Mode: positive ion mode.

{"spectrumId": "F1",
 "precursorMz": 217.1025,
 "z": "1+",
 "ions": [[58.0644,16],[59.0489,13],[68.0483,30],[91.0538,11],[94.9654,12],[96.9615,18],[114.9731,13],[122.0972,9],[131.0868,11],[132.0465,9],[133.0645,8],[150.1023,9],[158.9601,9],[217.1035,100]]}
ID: Small ions: 122.0972 C8H12N+, 91.0538 C7H7+, 59.0489 C3H7O+. Formula: undetermined. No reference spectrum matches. Retention time: 987 s.

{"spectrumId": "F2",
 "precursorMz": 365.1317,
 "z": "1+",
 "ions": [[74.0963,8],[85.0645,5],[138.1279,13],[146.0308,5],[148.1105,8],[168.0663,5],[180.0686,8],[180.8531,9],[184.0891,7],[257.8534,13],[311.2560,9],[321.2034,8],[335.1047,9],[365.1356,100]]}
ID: Small ions: 168.0663 C8H10NO3+, 138.1279 C9H16N+, 74.0963 C4H12N+. Formula: undetermined. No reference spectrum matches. Retention time: 989 s.

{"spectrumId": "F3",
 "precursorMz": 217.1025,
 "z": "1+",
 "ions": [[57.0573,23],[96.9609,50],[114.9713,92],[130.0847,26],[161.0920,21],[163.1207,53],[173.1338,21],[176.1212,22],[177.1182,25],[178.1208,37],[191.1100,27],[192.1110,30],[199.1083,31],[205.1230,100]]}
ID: Formula: undetermined. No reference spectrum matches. Retention time: 990 s.

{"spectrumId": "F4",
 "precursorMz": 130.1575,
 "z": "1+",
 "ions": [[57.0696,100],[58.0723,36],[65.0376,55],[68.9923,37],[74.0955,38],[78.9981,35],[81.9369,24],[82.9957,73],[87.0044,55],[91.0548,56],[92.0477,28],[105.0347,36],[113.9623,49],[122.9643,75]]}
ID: Tentative composition C8H20N+. Some main peaks are unassigned, so the spectrum may be mixed. Retention time: 992 s.

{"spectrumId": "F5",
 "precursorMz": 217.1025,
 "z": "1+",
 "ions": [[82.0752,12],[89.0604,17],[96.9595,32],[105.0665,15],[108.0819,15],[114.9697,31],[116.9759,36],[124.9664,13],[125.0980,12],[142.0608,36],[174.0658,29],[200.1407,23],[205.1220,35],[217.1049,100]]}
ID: Small ions: 142.0608 C5H8N3O2+, 89.0604 C4H9O2+. Formula: undetermined. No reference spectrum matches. Retention time: 995 s.

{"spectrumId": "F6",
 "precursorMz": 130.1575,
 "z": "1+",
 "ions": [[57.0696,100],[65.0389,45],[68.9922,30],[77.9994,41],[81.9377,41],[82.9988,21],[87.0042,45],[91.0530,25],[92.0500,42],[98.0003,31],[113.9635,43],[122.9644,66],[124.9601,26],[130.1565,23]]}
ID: Tentative composition C8H20N+. This scan alone may not settle the call. Some main peaks are unassigned, so the spectrum may be mixed. Retention time: 995 s.

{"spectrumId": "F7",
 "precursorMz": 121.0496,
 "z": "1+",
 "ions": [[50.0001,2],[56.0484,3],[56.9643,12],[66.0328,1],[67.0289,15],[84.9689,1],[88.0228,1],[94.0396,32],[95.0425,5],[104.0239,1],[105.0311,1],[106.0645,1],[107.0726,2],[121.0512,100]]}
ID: Tentatively Purine, c1ncc2nc[nH]c2n1 (C5H4N4, [M+H]+). Retention time: 997 s.
Structure candidates for C5H4N4 [M+H]+, most likely first: Purine, c1ncc2nc[nH]c2n1 69% | 2,4,7,8-tetrazabicyclo[4.2.1]nona-1(8),2,4,6(9)-tetraene, C1=NC=Nc2cc1[nH]n2 3% | something else 28%
Fragment ions: m/z 67.0289 C3H3N2+ | m/z 94.0396 C4H4N3+ | m/z 121.0512 C5H5N4+ precursor

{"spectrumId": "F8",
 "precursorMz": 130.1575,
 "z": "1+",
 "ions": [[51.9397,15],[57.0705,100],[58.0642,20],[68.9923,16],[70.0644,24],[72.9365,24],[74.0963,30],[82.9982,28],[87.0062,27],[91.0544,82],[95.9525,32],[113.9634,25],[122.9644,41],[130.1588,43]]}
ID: Tentative composition C8H20N+. Some main peaks are unassigned, so the spectrum may be mixed. Retention time: 998 s.

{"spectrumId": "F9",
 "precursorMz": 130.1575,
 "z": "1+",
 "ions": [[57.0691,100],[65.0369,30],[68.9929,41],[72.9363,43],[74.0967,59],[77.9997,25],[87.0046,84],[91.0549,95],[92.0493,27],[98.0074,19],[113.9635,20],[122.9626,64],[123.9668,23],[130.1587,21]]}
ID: Tentative composition C8H20N+. Some main peaks are unassigned, so the spectrum may be mixed. Retention time: 1000 s.

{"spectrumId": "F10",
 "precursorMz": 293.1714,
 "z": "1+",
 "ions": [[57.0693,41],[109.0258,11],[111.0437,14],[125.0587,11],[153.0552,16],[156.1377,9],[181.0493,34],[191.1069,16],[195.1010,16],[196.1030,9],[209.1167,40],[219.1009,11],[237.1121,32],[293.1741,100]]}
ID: Tentative composition C17H25O4+. This scan alone may not settle the call. Retention time: 1002 s.
Fragment ions: m/z 57.0693 C4H9+ | m/z 111.0437 C6H7O2+ | m/z 153.0552 C8H9O3+ | m/z 181.0493 C9H9O4+ | m/z 191.1069 C12H15O2+ | m/z 195.1010 C11H15O3+ | m/z 209.1167 C12H17O3+ | m/z 219.1009 C13H15O3+ | m/z 237.1121 C13H17O4+ | m/z 293.1741 C17H25O4+ precursor

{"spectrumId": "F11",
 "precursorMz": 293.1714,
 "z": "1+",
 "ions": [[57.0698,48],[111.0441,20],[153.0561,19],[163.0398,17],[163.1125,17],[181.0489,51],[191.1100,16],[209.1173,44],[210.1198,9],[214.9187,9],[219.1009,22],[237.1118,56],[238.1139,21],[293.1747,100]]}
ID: Tentative composition C17H25O4+. This scan alone may not settle the call. Retention time: 1005 s.
Fragment ions: m/z 57.0698 C4H9+ | m/z 111.0441 C6H7O2+ | m/z 163.0398 C9H7O3+ | m/z 163.1125 C11H15O+ | m/z 181.0489 C9H9O4+ | m/z 209.1173 C12H17O3+ | m/z 219.1009 C13H15O3+ | m/z 237.1118 C13H17O4+ | m/z 293.1747 C17H25O4+ precursor

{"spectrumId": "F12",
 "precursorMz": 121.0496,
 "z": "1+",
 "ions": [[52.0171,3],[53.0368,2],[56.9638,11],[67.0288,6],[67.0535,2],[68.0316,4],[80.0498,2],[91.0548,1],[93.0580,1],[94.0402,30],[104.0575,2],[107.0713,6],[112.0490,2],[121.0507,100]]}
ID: Ion C5H5N4+, likely [M+H]+ of C5H4N4; structure open. The call may need more than this one scan. Retention time: 1007 s.
Structure candidates for C5H4N4 [M+H]+, most likely first: Purine, c1ncc2nc[nH]c2n1 51% | something else 49%
Fragment ions: m/z 67.0288 C3H3N2+ | m/z 94.0402 C4H4N3+ | m/z 121.0507 C5H5N4+ precursor

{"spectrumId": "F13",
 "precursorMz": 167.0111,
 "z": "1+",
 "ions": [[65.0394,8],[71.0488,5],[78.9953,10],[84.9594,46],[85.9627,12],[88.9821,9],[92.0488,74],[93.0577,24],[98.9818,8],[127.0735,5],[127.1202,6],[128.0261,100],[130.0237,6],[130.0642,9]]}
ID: Small ions: 92.0488 C6H6N+. Formula: undetermined. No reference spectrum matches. Retention time: 1007 s.

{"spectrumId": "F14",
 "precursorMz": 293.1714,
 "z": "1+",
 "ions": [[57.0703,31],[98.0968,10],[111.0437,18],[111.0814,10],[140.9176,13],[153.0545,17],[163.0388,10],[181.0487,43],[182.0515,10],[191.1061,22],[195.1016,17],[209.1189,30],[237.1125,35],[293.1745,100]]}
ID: Ion formula C17H25O4+; adduct and structure open. This scan alone may not settle the call. Retention time: 1008 s.
Fragment ions: m/z 57.0703 C4H9+ | m/z 111.0437 C6H7O2+ | m/z 111.0814 C7H11O+ | m/z 153.0545 C8H9O3+ | m/z 163.0388 C9H7O3+ | m/z 181.0487 C9H9O4+ | m/z 191.1061 C12H15O2+ | m/z 195.1016 C11H15O3+ | m/z 237.1125 C13H17O4+ | m/z 293.1745 C17H25O4+ precursor

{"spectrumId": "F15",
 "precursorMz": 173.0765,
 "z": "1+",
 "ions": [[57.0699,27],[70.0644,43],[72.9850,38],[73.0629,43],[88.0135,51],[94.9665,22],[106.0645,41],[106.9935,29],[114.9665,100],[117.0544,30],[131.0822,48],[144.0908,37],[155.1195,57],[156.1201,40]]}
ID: Small ions: 57.0699 C4H9+. Formula: undetermined. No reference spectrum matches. Retention time: 1008 s.

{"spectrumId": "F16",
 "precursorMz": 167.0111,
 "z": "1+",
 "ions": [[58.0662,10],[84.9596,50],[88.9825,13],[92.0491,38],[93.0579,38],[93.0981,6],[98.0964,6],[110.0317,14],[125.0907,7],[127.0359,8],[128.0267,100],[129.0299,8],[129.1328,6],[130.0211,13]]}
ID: Small ions: 92.0491 C6H6N+. Formula: undetermined. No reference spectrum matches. Retention time: 1010 s.

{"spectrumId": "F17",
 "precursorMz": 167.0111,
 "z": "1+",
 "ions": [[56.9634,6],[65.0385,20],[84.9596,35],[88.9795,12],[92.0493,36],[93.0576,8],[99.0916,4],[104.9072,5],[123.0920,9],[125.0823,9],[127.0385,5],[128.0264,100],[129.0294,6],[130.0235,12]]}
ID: Small ions: 92.0493 C6H6N+. Formula: undetermined. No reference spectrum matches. Retention time: 1015 s.

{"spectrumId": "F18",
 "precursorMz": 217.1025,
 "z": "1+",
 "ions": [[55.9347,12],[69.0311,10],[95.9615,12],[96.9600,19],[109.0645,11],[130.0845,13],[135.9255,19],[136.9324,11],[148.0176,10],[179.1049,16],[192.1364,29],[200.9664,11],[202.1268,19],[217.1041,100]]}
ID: Formula: undetermined. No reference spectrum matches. Retention time: 1015 s.

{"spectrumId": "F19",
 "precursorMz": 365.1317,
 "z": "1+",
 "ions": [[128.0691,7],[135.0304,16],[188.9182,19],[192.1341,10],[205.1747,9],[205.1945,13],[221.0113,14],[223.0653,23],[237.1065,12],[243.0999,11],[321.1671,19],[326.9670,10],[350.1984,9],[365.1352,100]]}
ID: Tentative composition C20H22NaO5+. This scan alone may not settle the call. Retention time: 1018 s.

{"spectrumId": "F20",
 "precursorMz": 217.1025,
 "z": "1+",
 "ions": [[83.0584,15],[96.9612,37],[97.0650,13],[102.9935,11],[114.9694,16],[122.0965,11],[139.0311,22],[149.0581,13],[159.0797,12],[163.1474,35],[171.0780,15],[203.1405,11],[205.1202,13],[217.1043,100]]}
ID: Small ions: 122.0965 C8H12N+, 97.0650 C6H9O+. Formula: undetermined. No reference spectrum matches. Retention time: 1018 s.

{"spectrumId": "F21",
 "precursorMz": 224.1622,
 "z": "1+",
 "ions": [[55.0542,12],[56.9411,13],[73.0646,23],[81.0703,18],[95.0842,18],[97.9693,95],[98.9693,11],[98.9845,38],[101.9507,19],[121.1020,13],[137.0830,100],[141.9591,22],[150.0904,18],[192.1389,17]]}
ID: Ion C13H22NO2+, likely [M+H]+ of C13H21NO2; structure open. Retention time: 1018 s.

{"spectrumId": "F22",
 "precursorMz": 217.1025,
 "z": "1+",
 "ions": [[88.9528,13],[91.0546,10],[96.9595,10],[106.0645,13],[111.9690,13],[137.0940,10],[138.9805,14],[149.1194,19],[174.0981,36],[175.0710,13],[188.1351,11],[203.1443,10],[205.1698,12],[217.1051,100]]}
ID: Mass differences fit HNCO to 174.0981. Formula: undetermined. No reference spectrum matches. Retention time: 1021 s.

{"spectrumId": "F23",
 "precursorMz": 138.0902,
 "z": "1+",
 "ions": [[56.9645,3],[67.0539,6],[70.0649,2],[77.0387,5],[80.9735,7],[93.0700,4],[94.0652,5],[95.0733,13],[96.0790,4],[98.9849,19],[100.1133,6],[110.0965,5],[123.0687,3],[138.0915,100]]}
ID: Ion formula C8H12NO+; adduct and structure open. Retention time: 1025 s.
Fragment ions: m/z 67.0539 C5H7+ | m/z 70.0649 C4H8N+ | m/z 77.0387 C6H5+ | m/z 93.0700 C7H9+ | m/z 94.0652 C6H8N+ | m/z 110.0965 C7H12N+ | m/z 123.0687 C7H9NO+• | m/z 138.0915 C8H12NO+ precursor

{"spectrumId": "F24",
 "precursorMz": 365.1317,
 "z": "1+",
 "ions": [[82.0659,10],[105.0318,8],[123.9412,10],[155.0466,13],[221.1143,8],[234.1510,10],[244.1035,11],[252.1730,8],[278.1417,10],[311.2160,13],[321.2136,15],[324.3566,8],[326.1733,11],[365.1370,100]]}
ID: Tentative composition C20H22NaO5+. This scan alone may not settle the call. Retention time: 1026 s.

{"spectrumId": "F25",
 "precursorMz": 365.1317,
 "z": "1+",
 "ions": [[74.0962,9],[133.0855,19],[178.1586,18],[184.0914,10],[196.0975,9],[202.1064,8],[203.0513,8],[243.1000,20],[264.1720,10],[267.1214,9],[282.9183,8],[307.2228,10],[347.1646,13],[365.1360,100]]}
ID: Small ions: 74.0962 C4H12N+. Formula: undetermined. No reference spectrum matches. Retention time: 1028 s.

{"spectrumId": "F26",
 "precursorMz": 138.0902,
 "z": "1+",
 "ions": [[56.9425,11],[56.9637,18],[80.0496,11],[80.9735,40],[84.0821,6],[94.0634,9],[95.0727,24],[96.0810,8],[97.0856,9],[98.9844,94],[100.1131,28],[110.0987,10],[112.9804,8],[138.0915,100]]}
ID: Ion formula C8H12NO+; adduct and structure open. Some main peaks are unassigned, so the spectrum may be mixed. Retention time: 1028 s.

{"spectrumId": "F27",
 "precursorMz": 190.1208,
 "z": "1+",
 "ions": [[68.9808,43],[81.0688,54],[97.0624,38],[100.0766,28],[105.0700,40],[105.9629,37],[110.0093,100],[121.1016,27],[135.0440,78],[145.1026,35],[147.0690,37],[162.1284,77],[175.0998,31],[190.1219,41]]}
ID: Tentative composition C12H16NO+. Retention time: 1028 s.

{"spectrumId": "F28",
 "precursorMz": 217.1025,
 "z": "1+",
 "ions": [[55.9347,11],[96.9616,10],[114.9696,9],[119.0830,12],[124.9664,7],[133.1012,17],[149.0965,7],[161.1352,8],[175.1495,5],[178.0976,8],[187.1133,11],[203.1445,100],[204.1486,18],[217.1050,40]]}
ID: Formula: undetermined. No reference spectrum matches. Retention time: 1030 s.

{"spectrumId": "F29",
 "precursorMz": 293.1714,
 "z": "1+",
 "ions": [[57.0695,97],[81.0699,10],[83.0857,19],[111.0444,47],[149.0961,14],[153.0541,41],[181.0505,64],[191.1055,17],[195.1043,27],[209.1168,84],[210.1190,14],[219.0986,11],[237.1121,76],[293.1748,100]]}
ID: Mass differences fit C4H8 to 237.1121. Ranked ion formulas (unconfirmed): C17H25O4+ (score 0.53, explains 74%). If right, neutral C17H24O4, [M+H]+. If C17H25O4+: fragment formulas: 237.1121 C13H17O4+, 209.1168 C12H17O3+, 181.0505 C9H9O4+, 153.0541 C8H9O3+, 149.0961 C10H13O+, 111.0444 C6H7O2+, 83.0857 C6H11+, 81.0699 C6H9+, 57.0695 C4H9+. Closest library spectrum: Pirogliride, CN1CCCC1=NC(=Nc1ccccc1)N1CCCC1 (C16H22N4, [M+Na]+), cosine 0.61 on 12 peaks; too weak to name it. Retention time: 1031 s.

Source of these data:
Source: Streptomyces sp.
Preparation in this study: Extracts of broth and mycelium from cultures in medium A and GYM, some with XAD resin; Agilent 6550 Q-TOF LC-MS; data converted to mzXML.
Material: mycelium
Medium: GYM
Strain: CBMAI 2043
Data set: Endophytic Streptomyces sp. CBMAI 2043
Keywords: Streptomyces, endophytic, Citrus
MassIVE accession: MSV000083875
